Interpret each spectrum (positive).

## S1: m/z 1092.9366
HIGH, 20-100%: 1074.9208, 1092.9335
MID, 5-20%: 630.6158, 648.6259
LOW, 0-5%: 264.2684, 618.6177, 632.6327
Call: Composition C66H126NO10+; not identified further. Observed at 10.0 min.

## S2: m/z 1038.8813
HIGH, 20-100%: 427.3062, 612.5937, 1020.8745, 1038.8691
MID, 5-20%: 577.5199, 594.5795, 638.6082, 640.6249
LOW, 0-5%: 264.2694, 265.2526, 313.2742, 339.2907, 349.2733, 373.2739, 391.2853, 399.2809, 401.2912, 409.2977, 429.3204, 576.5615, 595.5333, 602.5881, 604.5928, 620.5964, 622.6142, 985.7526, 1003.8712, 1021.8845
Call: Likely formula C62H119NO10 ([M+H]+, ion C62H120NO10+). Likely class: Sphingolipids. This scan alone may not settle the call. Confidence 0.80. Observed at 9.5 min.
Fragment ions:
265.2526 C18H33O+
313.2742 C19H37O3+
339.2907 C21H39O3+
373.2739 C24H37O3+
391.2853 C24H39O4+
401.2912 C22H41O6+
427.3062 C24H43O6+
429.3204 C24H45O6+
577.5199 C37H69O4+
594.5795 C38H76NO3+
595.5333 C37H71O5+
602.5881 C40H76NO2+
612.5937 C38H78NO4+
620.5964 C40H78NO3+
622.6142 C40H80NO3+
638.6082 C40H80NO4+
640.6249 C40H82NO4+
Possible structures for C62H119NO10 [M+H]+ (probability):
0.07 CCCCCCCCCCCCCC=CC(O)C(COC1OC(CO)C(O)C(O)C1OC(=O)CCCCCCCCCCCCCCC)NC(=O)C(O)CCCCCCCCCCCCCCCCCCCC
0.04 CCCCCCCCCCCC=CC(O)C(COC1OC(CO)C(O)C(O)C1OC(=O)CCCCCCCCCCCCCCC)NC(=O)C(O)CCCCCCCCCCCCCCCCCCCCCC
0.89 something else

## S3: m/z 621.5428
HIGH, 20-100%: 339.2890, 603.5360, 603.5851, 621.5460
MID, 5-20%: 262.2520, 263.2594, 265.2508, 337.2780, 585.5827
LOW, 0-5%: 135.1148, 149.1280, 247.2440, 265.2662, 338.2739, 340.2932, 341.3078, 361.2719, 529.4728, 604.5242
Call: Ion formula probably C39H73O5+. Observed at 8.0 min.
Fragment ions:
339.2890 C21H39O3+
341.3078 C21H41O3+
603.5360 C39H71O4+ (loss of H2O)
621.5460 C39H73O5+ (precursor)

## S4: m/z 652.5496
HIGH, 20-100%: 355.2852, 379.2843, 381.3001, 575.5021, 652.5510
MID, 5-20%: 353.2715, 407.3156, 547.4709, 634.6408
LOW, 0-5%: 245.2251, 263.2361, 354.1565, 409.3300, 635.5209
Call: Ion formula probably C39H74NO6+. Observed at 8.0 min.
Fragment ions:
263.2361 C18H31O+
355.2852 C21H39O4+
379.2843 C23H39O4+
381.3001 C23H41O4+
407.3156 C25H43O4+
547.4709 C35H63O4+
575.5021 C37H67O4+ (loss of C2H7NO2)
652.5510 C39H74NO6+ (precursor)

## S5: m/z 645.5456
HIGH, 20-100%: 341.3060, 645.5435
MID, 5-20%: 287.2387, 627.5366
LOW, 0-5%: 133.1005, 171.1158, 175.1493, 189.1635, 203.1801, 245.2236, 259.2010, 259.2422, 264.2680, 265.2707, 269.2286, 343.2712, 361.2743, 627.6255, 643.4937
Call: Ion formula probably C41H73O5+. Observed at 8.1 min.
Fragment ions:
189.1635 C14H21+
203.1801 C15H23+
259.2422 C19H31+
269.2286 C20H29+
287.2387 C20H31O+
341.3060 C21H41O3+
361.2743 C23H37O3+
627.5366 C41H71O4+ (loss of H2O)
645.5435 C41H73O5+ (precursor)

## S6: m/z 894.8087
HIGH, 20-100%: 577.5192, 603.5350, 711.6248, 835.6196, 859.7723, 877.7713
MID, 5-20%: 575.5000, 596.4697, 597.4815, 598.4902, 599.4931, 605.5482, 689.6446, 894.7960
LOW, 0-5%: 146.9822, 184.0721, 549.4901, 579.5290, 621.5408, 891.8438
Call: Ion formula probably C55H108NO7+. Observed at 9.6 min.

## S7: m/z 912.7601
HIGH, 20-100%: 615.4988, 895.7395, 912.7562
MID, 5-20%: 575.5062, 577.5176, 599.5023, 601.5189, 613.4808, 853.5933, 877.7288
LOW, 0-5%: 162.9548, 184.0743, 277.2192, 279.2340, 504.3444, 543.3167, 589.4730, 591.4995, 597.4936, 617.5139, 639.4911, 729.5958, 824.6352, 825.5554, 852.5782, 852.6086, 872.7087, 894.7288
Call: Neutral losses: NH3 to 895.7395, H2O + NH3 to 877.7288. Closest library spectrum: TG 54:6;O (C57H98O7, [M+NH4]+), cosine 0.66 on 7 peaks; too weak to name it. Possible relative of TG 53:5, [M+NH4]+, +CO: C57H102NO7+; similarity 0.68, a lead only. Observed at 9.2 min.

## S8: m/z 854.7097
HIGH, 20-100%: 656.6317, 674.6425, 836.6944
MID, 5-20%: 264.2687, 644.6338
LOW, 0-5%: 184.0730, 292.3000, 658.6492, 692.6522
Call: Tentatively the lipid HexCer 44:2;O3 (C50H95NO9, [M+H]+). Confidence 0.51. Observed at 8.2 min.
Fragment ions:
264.2687 C18H34N+
644.6338 C43H82NO2+
658.6492 C44H84NO2+
674.6425 C44H84NO3+
692.6522 C44H86NO4+
836.6944 C50H94NO8+ (loss of H2O)

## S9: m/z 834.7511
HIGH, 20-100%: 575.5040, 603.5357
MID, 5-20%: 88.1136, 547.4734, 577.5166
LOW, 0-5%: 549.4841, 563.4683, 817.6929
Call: Likely formula C52H96O6 ([M+NH4]+, ion C52H100NO6+). Likely class: Glycerolipids. Confidence 0.90. Observed at 9.5 min.
Fragment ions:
547.4734 C35H63O4+
575.5040 C37H67O4+
577.5166 C37H69O4+
603.5357 C39H71O4+

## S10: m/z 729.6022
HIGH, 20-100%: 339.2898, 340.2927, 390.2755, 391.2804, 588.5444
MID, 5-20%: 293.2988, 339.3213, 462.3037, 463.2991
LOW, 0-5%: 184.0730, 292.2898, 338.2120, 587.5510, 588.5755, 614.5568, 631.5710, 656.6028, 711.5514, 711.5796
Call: Ion formula probably C44H82NaO6+. Observed at 9.4 min.
Fragment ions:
391.2804 C22H40NaO4+
631.5710 C41H75O4+ (loss of C3H7NaO2)

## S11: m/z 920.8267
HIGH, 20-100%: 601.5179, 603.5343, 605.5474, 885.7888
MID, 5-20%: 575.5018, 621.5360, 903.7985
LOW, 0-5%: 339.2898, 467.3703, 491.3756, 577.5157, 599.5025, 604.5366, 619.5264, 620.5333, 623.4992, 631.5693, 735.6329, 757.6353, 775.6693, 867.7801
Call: Ion formula probably C57H110NO7+. Observed at 9.7 min.
Fragment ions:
575.5018 C37H67O4+
603.5343 C39H71O4+
605.5474 C39H73O4+
885.7888 C57H105O6+ (loss of H2O + NH3)
903.7985 C57H107O7+ (loss of NH3)

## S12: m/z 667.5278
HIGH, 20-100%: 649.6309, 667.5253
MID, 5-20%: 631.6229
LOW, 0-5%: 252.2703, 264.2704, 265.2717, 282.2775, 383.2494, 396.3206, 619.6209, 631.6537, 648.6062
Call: Composition C41H72NaO5+; not identified further. Another ion of the same compound would help confirm this. Observed at 8.1 min.

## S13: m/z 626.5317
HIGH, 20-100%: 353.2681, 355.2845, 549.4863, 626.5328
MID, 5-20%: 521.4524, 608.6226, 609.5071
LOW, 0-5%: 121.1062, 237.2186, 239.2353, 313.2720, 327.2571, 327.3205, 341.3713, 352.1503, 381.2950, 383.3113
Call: Ion formula probably C37H72NO6+. Observed at 8.0 min.
Fragment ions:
353.2681 C21H37O4+
355.2845 C21H39O4+
549.4863 C35H65O4+ (loss of C2H7NO2)
609.5071 C37H69O6+ (loss of NH3)
626.5328 C37H72NO6+ (precursor)

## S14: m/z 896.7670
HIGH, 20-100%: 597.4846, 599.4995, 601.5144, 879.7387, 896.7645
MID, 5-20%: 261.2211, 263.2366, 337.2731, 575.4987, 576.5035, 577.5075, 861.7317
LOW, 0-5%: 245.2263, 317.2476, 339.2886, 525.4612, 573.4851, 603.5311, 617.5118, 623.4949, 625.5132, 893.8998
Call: Composition C57H102NO6+; not identified further. Observed at 10.0 min.

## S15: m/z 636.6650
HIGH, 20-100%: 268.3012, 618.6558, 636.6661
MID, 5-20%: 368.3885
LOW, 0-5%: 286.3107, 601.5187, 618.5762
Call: Tentatively N-[(2S,3R)-3-hydroxyoctadecan-2-yl]tetracosanamide, CCCCCCCCCCCCCCCCCCCCCCCC(=O)NC(C)C(O)CCCCCCCCCCCCCCC or a related isomer (C42H85NO2, [M+H]+). Confidence 0.53. Observed at 9.3 min.
Fragment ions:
268.3012 C18H38N+
286.3107 C18H40NO+
368.3885 C24H50NO+
618.6558 C42H84NO+ (loss of H2O)
636.6661 C42H86NO2+ (precursor)
Possible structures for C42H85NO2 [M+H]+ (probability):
0.53 N-[(2S,3R)-3-hydroxyoctadecan-2-yl]tetracosanamide, CCCCCCCCCCCCCCCCCCCCCCCC(=O)NC(C)C(O)CCCCCCCCCCCCCCC
0.05 N-(1-hydroxyoctadecan-2-yl)tetracosanamide, CCCCCCCCCCCCCCCCCCCCCCCC(=O)NC(CO)CCCCCCCCCCCCCCCC
0.42 something else

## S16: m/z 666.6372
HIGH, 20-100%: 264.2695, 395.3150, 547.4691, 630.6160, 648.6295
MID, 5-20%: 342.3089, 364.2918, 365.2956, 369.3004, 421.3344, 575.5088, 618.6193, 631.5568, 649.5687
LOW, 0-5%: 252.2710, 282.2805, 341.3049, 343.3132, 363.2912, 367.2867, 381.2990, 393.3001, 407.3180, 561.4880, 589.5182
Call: Ion formula probably C42H84NO4+. Another ion of the same compound would help confirm this. Confidence 0.87. Observed at 8.2 min.
Fragment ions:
264.2695 C18H34N+
341.3049 C21H41O3+
369.3004 C22H41O4+
618.6193 C41H80NO2+ (loss of CH4O2)
630.6160 C42H80NO2+ (loss of 2 H2O)
648.6295 C42H82NO3+ (loss of H2O)

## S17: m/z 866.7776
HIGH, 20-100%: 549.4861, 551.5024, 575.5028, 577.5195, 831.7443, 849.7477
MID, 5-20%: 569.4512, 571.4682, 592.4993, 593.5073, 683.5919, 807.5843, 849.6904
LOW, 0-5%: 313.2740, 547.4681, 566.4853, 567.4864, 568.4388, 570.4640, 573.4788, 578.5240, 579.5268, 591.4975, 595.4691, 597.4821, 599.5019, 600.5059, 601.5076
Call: Neutral losses: H2O + NH3 to 831.7443. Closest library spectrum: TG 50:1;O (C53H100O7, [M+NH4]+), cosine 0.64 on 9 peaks; too weak to name it. Observed at 9.4 min.

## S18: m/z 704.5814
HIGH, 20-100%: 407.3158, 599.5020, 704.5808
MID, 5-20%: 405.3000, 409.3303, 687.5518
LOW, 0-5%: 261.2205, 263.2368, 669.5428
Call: Likely formula C43H74O6 ([M+NH4]+, ion C43H78NO6+). Likely class: Glycerolipids. Confidence 0.98. Observed at 8.3 min.
Fragment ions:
261.2205 C18H29O+
263.2368 C18H31O+
405.3000 C25H41O4+
407.3158 C25H43O4+
409.3303 C25H45O4+
599.5020 C39H67O4+
669.5428 C43H73O5+ (loss of H2O + NH3)
704.5808 C43H78NO6+ (precursor)

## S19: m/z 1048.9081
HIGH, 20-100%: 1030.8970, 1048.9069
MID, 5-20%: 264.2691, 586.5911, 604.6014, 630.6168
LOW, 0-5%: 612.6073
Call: Ion formula probably C64H122NO9+. Likely class: Sphingolipids. Confidence 0.89. Observed at 9.8 min.
Fragment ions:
264.2691 C18H34N+
586.5911 C40H76NO+
604.6014 C40H78NO2+
630.6168 C42H80NO2+
1030.8970 C64H120NO8+ (loss of H2O)
1048.9069 C64H122NO9+ (precursor)

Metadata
Sample origin: Mus musculus
Run details: genotype: db/db; health: diabetic; material: sciatic nerve; enos background: +/+
Data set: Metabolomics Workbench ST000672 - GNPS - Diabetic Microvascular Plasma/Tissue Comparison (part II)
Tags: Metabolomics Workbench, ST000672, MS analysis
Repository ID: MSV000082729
